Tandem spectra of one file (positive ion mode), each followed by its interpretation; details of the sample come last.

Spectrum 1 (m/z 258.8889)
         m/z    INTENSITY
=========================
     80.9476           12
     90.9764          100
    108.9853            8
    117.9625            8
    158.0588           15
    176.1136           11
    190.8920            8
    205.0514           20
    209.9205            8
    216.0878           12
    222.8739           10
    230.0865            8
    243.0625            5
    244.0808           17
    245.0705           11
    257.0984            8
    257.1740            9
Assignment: Probably not a sample metabolite as such: salt cluster ion, CH5O4Cl2Na3K+. This scan alone may not settle the call. It comes off at 14.0 min.

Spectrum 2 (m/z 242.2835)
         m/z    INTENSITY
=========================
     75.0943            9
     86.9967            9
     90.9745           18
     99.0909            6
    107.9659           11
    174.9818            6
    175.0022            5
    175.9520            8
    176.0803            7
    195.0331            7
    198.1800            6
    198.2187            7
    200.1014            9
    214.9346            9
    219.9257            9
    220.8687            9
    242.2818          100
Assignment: Ion formula probably C16H36N+. This scan alone may not settle the call. It comes off at 14.1 min.

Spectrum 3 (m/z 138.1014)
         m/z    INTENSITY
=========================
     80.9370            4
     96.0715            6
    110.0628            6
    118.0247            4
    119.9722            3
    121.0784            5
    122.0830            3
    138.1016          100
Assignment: Ion formula C7H12N3+; adduct and structure open. This scan alone may not settle the call. It comes off at 13.9 min.

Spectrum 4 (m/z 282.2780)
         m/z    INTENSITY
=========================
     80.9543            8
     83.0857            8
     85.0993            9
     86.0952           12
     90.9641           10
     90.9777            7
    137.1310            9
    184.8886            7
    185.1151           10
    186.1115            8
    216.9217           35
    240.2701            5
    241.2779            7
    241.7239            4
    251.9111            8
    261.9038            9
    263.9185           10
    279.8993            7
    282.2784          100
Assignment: Ion formula probably C18H36NO+. This scan alone may not settle the call. It comes off at 14.0 min.

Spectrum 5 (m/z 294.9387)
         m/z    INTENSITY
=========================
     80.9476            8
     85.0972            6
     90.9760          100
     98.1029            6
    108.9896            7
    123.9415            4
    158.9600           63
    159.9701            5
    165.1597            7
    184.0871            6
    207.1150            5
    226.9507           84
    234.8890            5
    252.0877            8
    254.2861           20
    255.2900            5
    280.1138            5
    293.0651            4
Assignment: Probably not a sample metabolite as such: salt cluster ion, C4O4F6Na3+. It comes off at 14.1 min.

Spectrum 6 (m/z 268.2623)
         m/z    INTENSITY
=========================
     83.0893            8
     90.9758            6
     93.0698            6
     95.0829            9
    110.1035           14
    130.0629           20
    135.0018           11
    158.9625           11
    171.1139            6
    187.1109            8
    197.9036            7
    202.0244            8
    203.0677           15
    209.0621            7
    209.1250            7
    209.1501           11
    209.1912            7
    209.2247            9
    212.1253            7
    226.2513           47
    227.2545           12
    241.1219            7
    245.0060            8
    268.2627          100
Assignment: Ion formula C17H34NO+; adduct and structure open. This scan alone may not settle the call. It comes off at 13.9 min.

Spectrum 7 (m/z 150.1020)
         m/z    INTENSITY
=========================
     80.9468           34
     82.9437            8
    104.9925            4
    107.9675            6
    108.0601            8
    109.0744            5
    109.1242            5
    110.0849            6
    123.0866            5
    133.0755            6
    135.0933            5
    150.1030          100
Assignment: Ion formula C8H12N3+; adduct and structure open. This scan alone may not settle the call. It comes off at 14.0 min.

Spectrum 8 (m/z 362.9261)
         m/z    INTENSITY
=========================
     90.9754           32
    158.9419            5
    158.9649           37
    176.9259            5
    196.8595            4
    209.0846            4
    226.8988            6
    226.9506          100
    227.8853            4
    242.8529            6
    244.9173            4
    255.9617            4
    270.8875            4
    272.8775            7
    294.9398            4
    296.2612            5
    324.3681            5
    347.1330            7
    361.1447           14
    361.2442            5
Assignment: Reads as inorganic or metal-containing ion. It comes off at 14.0 min.

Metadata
Organism or sample type: Citrus sinensis
Instrument: maXis 4G
Preparation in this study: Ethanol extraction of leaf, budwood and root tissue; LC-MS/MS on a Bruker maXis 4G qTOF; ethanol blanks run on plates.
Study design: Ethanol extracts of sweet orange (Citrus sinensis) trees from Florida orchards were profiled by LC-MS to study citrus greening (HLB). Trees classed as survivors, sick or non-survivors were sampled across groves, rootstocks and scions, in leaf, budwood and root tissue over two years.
Sample metadata: genotype: rootstock Swingle; setting: orchard grove; disease rating: 3.5; extract: ethanol; strain: Valencia scion; material: Budwood
Project: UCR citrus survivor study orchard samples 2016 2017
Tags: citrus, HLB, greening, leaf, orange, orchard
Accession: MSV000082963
